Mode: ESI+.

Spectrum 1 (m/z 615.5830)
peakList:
  - [69.072, 6]
  - [79.056, 5]
  - [83.088, 10]
  - [93.071, 11, "C7H9+"]
  - [95.085, 18, "C7H11+"]
  - [97.102, 8, "C7H13+"]
  - [107.088, 5]
  - [109.102, 9, "C8H13+"]
  - [133.096, 7, "C5H13N2O2+"]
  - [135.118, 13, "C10H15+"]
  - [137.132, 23, "C10H17+"]
  - [149.133, 5, "C11H17+"]
  - [161.132, 10, "C12H17+"]
  - [163.150, 6, "C12H19+"]
  - [179.177, 6]
  - [189.164, 18, "C14H21+"]
  - [191.174, 18, "C9H23N2O2+"]
  - [195.176, 6, "C13H23O+"]
  - [273.263, 23]
  - [282.278, 21, "C18H36NO+"]
  - [291.269, 88, "C20H35O+"]
  - [308.297, 100, "C20H38NO+"]
  - [334.233, 11]
  - [334.259, 5]
  - [380.279, 6]
  - [409.326, 9]
  - [561.506, 7]
  - [580.449, 18]
Best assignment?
Tentatively the lipid FA 20:2 amide (C20H37NO, [2M+H]+). Another ion of the same compound would help confirm this. Estimated probability 0.72. Retention time: 9.0 min.

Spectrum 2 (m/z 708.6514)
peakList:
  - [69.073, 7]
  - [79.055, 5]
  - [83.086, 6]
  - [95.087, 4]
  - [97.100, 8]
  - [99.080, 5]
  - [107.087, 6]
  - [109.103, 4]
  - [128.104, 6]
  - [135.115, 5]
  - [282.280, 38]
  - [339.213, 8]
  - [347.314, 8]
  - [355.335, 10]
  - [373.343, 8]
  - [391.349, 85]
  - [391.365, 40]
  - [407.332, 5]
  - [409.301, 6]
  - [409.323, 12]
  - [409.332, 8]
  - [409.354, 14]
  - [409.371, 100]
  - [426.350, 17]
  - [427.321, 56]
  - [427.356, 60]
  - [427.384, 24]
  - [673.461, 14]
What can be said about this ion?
Ion formula probably C44H86NO5+. Retention time: 8.9 min.

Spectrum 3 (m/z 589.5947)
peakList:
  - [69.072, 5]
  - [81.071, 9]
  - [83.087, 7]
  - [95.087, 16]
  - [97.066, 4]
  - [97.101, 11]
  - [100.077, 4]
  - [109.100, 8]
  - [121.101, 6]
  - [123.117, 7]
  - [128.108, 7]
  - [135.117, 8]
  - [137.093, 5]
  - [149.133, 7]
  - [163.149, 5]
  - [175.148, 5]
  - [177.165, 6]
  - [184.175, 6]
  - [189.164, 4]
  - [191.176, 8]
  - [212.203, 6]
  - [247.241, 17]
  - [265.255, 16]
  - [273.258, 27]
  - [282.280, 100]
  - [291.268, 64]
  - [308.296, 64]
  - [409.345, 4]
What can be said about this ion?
Low-mass fragments fit 149.133 C11H17+, 135.117 C10H15+, 123.117 C9H15+, 97.101 C7H13+, 95.087 C7H11+, 83.087 C6H11+, 81.071 C6H9+. No confident formula. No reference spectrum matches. Retention time: 8.9 min.

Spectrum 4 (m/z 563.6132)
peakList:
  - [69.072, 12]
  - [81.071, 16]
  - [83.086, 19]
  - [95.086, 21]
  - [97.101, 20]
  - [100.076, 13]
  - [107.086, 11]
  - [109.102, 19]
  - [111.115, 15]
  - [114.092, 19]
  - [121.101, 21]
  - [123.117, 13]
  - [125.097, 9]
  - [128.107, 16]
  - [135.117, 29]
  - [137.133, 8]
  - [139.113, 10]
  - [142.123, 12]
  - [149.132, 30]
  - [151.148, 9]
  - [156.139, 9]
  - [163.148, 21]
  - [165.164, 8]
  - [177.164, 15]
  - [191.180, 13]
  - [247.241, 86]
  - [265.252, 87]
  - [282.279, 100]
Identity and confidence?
Low-mass fragments fit 165.164 C12H21+, 163.148 C12H19+, 151.148 C11H19+, 137.133 C10H17+, 123.117 C9H15+, 121.101 C9H13+, 109.102 C8H13+, 107.086 C8H11+, 97.101 C7H13+, 95.086 C7H11+, 83.086 C6H11+, 81.071 C6H9+. No confident formula. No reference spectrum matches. Retention time: 8.9 min.

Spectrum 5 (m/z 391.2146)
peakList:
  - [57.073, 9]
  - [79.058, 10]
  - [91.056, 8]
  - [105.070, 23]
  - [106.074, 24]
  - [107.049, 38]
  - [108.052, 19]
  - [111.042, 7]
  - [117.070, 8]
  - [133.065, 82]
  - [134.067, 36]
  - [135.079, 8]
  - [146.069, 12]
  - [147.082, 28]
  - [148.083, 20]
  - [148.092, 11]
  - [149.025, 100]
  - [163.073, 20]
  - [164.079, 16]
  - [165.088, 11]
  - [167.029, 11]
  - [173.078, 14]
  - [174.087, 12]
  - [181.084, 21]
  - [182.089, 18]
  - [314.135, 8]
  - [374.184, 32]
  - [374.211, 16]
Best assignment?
Low-mass fragments fit 105.070 C8H9+. No confident formula. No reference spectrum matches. Retention time: 9.1 min.

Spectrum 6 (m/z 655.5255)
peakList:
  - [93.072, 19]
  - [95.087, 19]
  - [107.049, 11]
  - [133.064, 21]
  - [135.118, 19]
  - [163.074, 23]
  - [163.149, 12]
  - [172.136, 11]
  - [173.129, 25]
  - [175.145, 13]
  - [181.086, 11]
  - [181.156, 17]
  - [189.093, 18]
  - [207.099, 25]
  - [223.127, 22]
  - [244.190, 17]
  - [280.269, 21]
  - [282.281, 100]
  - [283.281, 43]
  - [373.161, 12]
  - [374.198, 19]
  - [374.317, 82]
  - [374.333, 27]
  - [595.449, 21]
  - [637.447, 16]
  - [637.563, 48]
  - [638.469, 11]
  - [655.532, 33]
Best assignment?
Low-mass fragments fit 163.149 C12H19+, 135.118 C10H15+. No confident formula. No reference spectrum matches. Retention time: 9.0 min.

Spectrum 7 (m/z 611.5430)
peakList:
  - [263.240, 3]
  - [280.262, 4]
  - [282.278, 4, "C18H36NO+"]
  - [298.277, 3]
  - [304.264, 11]
  - [330.170, 5]
  - [330.277, 100]
What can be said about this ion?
Ion formula probably C38H72N2NaO2+. Another ion of the same compound would help confirm this. Estimated probability 0.59. Retention time: 9.0 min.

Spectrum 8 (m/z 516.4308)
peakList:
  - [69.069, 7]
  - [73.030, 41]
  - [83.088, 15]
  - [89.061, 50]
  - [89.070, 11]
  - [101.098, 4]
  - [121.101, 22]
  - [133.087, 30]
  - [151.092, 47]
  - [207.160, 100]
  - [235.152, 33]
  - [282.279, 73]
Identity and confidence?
Low-mass fragments fit 89.070 C3H9N2O+, 89.061 C4H9O2+, 73.030 C3H5O2+, 69.069 C5H9+. Possible markers: 89.061 (polyethylene glycol unit). No confident formula. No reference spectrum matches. Retention time: 8.9 min.

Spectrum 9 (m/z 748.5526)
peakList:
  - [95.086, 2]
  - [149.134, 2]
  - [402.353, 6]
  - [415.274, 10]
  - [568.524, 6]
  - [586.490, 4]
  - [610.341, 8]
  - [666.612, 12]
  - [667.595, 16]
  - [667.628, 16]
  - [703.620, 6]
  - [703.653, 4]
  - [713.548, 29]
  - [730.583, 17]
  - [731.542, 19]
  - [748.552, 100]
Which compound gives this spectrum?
Low-mass fragments fit 149.134 C11H17+, 95.086 C7H11+. No confident formula. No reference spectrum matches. Retention time: 9.1 min.

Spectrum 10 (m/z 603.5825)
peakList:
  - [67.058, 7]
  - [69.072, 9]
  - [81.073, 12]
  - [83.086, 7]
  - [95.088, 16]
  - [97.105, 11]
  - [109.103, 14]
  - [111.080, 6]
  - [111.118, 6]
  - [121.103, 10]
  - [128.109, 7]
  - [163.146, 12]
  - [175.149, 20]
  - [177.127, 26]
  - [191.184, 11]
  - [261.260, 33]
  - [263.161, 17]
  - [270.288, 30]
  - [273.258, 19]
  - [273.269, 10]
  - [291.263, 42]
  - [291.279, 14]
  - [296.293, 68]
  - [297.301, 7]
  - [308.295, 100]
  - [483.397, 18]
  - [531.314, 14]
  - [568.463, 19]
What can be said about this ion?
Low-mass fragments fit 109.103 C8H13+, 83.086 C6H11+. No confident formula. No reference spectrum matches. Retention time: 9.1 min.

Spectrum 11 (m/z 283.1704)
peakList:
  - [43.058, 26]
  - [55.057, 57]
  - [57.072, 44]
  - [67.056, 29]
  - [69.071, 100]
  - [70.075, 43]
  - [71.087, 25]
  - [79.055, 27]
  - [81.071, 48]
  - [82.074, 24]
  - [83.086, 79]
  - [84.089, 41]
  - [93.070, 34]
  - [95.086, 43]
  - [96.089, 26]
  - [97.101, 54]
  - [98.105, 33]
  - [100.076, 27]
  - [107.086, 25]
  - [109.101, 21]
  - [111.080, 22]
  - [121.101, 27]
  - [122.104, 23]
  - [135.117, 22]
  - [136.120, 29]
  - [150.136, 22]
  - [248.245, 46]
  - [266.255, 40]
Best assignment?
Ion formula probably C19H23O2+. Some main peaks are unassigned, so the spectrum may be mixed. Retention time: 8.9 min.

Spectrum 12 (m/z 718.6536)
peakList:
  - [105.071, 4]
  - [131.079, 3]
  - [355.295, 3]
  - [384.325, 54]
  - [385.328, 9]
  - [399.342, 3]
  - [400.351, 2]
  - [401.353, 31, "C26H45N2O+"]
  - [402.360, 3]
  - [417.353, 3]
  - [418.354, 4]
  - [419.359, 6]
  - [437.322, 3]
  - [437.349, 3]
  - [437.403, 3]
  - [659.463, 2]
  - [664.581, 16]
  - [664.634, 2]
  - [665.596, 100, "C44H77N2O2+ (2 H2O + NH3 lost)"]
  - [665.649, 3]
  - [682.606, 23]
  - [683.611, 15, "C44H79N2O3+ (H2O + NH3 lost)"]
  - [700.592, 12]
  - [701.618, 43, "C44H81N2O4+ (NH3 lost)"]
Identity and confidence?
Ion formula probably C44H84N3O4+. Estimated probability 0.83. Retention time: 8.9 min.
Possible structures for C44H80N2O4 [M+NH4]+ (probability): CCCCCCC(O)CCCCCCCCCCC(=O)NCc1cccc(CNC(=O)CCCCCCCCCCC(O)CCCCCC)c1, p=0.30 | CCCCCCC(O)CCCCCCCCCCC(=O)NCc1ccc(CNC(=O)CCCCCCCCCCC(O)CCCCCC)cc1, p=0.08 | other, p=0.62

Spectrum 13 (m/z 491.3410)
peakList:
  - [67.058, 4]
  - [70.076, 2]
  - [81.072, 4]
  - [83.086, 2]
  - [85.104, 5]
  - [95.086, 4]
  - [107.085, 4]
  - [109.101, 2]
  - [123.119, 3]
  - [135.122, 3]
  - [136.116, 2]
  - [153.130, 2]
  - [163.075, 3]
  - [250.061, 20, "C12H13NO3P+"]
  - [306.125, 28, "C16H21NO3P+"]
  - [306.145, 5]
  - [346.340, 4]
  - [362.186, 64, "C20H29NO3P+"]
  - [364.317, 3]
  - [364.336, 4]
  - [381.353, 3]
  - [382.337, 5]
  - [418.248, 26, "C24H37NO3P+ (C4H11N lost)"]
  - [438.365, 47]
  - [456.376, 100]
  - [474.292, 7]
  - [474.317, 34, "C28H45NO3P+ (NH3 lost)"]
  - [491.341, 3, "C28H48N2O3P+ precursor"]
Annotation?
Ion formula probably C28H48N2O3P+. Another ion of the same compound would help confirm this. Estimated probability 0.58. Retention time: 9.0 min.

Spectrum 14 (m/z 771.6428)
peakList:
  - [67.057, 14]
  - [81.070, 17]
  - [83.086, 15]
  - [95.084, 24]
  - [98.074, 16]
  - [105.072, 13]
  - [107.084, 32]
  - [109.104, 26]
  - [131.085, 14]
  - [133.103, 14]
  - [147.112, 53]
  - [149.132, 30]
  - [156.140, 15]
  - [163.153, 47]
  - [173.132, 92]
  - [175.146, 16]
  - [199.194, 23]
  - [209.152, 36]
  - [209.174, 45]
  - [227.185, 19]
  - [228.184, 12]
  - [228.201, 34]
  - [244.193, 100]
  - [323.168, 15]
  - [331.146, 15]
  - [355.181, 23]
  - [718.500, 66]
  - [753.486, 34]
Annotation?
Low-mass fragments fit 156.140 C9H18NO+, 147.112 C6H15N2O2+, 83.086 C6H11+. No confident formula. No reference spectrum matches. Retention time: 8.9 min.

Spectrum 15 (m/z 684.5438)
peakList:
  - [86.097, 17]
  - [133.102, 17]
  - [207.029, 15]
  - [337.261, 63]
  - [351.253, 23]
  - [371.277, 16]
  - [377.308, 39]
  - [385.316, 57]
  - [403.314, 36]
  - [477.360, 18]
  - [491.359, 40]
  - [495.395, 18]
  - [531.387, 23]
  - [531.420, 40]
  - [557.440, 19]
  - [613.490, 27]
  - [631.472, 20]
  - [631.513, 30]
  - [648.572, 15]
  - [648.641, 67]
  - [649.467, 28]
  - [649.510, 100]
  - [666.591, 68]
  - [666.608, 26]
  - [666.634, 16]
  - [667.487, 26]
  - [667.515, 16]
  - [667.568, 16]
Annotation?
Neutral losses: NH3 to 667.515, H2O + NH3 to 649.510, HCl to 648.572. Low-mass fragments fit 86.097 C5H12N+. Possible markers: 86.097 (leucine or isoleucine immonium). No confident formula. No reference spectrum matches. Retention time: 9.0 min.

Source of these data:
Source given for the study: unidentified soil organisms
Instrument: TripleTOF 5600
Material: soil
Method: positive mode, TripleTOF 5600
Data set: Nitrogen deposition soil samples
